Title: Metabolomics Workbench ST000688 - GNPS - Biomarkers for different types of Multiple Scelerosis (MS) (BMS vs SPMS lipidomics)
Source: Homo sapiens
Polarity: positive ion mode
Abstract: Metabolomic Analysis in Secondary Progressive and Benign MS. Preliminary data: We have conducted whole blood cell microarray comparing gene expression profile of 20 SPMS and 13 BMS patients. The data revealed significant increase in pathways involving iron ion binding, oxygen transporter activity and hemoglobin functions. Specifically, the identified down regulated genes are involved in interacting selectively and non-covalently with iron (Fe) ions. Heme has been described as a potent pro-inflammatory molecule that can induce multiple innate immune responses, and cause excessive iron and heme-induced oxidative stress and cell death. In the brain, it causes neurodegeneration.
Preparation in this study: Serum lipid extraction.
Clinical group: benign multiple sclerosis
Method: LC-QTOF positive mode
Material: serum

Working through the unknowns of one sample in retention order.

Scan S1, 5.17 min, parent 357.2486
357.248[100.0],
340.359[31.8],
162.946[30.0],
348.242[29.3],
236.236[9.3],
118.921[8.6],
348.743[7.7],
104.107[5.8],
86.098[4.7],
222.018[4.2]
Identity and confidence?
Fragments with one fitting formula: 104.107 C5H14NO+.

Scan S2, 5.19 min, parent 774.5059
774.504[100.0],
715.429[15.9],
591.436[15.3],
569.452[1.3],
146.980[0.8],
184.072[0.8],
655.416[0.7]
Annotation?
Ion C42H74NNaO8P+, likely [M+Na]+ of C42H74NO8P; structure open. A better scan would help confirm this.
Peaks:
- 774.504 C42H74NNaO8P+ precursor
- 715.429 C39H65NaO8P+

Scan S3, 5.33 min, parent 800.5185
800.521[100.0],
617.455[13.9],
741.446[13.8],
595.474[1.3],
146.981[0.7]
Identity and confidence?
A weak lead: PC 36:6, C44H76NO8P, [M+Na]+.
Peaks:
- 800.521 C44H76NNaO8P+ precursor
- 741.446 C41H67NaO8P+
- 146.981 C2H5NaO4P+
